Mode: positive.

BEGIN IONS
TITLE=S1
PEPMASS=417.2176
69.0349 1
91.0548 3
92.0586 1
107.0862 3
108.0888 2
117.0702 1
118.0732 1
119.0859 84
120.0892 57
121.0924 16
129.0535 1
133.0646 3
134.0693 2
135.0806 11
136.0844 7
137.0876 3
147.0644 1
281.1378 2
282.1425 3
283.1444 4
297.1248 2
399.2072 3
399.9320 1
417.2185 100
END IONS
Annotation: Formula candidates: C26H29N2O3+ (score 0.84, explains 74%). Top candidate: [M+H]+ of C26H28N2O3. Assuming C26H29N2O3+: peaks explained: 283.1444 C17H19N2O2+, 135.0806 C9H11O+, 119.0859 C9H11+. tR 0.7 min.

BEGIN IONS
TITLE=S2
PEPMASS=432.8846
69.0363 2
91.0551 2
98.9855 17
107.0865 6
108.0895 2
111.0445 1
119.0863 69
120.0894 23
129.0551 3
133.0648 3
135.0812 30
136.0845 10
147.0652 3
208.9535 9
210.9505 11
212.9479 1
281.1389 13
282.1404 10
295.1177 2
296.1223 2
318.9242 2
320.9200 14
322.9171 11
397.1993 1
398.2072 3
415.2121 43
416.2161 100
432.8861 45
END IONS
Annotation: Small ions: 135.0812 C9H11O+, 119.0863 C9H11+, 107.0865 C8H11+. tR 0.7 min.

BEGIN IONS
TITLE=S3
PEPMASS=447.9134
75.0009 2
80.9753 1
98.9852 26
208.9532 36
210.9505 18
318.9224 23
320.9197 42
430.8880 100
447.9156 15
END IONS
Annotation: Reads as inorganic or metal-containing ion. tR 0.7 min.

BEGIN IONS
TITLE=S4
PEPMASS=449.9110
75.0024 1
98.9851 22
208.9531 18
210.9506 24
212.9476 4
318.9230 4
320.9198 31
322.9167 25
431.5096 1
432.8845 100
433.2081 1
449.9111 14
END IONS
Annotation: Reads as inorganic or metal-containing ion. tR 0.7 min.

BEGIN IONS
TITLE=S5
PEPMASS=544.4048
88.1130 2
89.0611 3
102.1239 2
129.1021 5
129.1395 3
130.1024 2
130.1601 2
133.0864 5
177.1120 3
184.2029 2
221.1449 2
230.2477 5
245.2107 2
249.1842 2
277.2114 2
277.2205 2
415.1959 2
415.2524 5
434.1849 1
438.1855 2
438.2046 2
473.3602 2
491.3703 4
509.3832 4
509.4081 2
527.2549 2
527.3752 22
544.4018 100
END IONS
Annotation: Small ions: 133.0864 C6H13O3+, 129.1395 C7H17N2+, 88.1130 C5H14N+. tR 0.8 min.

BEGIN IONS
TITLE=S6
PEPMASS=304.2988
58.0681 3
65.0409 1
91.0554 13
212.2368 21 C14H30N+ loss of C7H8
304.2999 100 precursor
END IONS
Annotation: The ion is C21H38N+. Likely class: Benzene and substituted derivatives. A better scan would help confirm this. tR 0.8 min.

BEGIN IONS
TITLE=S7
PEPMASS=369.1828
55.0586 2
83.0508 10
129.0660 2
175.0153 7
227.0423 1
257.0560 12 C13H9N2O4+
309.2157 1
313.1185 100 C17H17N2O4+ loss of C4H8
352.1980 1
369.1818 70 precursor
END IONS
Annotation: Ion formula probably C21H25N2O4+. tR 0.8 min.

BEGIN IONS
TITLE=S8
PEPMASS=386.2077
83.0504 8
133.0646 2
145.1012 2
147.1143 1
157.1015 1
173.1315 1
175.0140 6
183.1153 1
201.1280 1
227.0452 3
257.0568 11 C11H14O5P+
313.1196 99 C15H22O5P+ loss of C4H11N
369.1819 100 C19H30O5P+ loss of NH3
386.2077 19 precursor
END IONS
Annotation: Ion formula probably C19H33NO5P+. tR 0.8 min.

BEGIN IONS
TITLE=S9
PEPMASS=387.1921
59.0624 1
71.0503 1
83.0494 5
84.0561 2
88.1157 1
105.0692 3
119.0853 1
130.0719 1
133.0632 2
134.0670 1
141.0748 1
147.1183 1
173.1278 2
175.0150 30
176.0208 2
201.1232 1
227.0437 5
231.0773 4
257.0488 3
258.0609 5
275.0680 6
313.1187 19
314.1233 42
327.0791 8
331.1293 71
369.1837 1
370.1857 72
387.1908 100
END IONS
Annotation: Ion formula probably C21H27N2O5+. A better scan would help confirm this. tR 0.8 min.

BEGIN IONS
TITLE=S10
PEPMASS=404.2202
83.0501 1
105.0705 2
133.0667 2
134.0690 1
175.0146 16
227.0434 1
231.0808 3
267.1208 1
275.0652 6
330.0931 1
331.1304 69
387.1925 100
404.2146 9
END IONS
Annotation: Reads as metal adduct ion. tR 0.8 min.

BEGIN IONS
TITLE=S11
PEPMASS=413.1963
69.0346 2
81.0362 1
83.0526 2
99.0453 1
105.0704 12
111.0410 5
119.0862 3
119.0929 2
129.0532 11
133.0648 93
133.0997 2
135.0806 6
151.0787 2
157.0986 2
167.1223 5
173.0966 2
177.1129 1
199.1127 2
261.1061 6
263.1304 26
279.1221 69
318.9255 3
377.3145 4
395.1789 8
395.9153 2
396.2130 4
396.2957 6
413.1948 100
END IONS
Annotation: Small ions: 135.0806 C9H11O+, 105.0704 C8H9+. tR 0.8 min.

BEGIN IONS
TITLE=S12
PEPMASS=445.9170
75.0013 1
98.9849 19
208.9531 37 C3H8Cl2O4P+
318.9222 43
428.8903 100 C9H16Cl6O4P+ loss of NH3
429.2307 3
445.9171 12 precursor
END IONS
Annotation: Likely Tris(1,3-dichloro-2-propyl) phosphate, O=P(OC(CCl)CCl)(OC(CCl)CCl)OC(CCl)CCl (C9H15Cl6O4P, [M+NH4]+). Likely class: Organic phosphoric acids and derivatives. tR 0.8 min.
Possible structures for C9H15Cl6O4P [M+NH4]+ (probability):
Tris(1,3-dichloro-2-propyl) phosphate, O=P(OC(CCl)CCl)(OC(CCl)CCl)OC(CCl)CCl, p=0.74
tris(2,3-dichloropropyl) phosphate, O=P(OCC(Cl)CCl)(OCC(Cl)CCl)OCC(Cl)CCl, p=0.07
not listed, p=0.19

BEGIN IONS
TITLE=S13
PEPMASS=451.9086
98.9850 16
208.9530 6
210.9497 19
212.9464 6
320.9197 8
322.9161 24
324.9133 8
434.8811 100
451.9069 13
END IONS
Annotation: Reads as inorganic or metal-containing ion. tR 0.8 min.

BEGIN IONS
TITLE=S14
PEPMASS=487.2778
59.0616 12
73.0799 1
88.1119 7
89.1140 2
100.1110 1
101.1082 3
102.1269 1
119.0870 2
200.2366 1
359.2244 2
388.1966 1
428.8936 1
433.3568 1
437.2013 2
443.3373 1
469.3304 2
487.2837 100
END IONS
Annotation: Small ions: 102.1269 C6H16N+, 101.1082 C5H13N2+, 88.1119 C5H14N+. tR 0.8 min.

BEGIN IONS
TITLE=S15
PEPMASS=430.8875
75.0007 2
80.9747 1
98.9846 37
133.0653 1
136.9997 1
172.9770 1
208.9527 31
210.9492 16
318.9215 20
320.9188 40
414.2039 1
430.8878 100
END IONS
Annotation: Reads as inorganic or metal-containing ion. tR 0.8 min.

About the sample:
Source: Homo sapiens
Clinical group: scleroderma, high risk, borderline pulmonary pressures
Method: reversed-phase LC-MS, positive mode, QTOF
Material: plasma
Treatment: rest
Dataset: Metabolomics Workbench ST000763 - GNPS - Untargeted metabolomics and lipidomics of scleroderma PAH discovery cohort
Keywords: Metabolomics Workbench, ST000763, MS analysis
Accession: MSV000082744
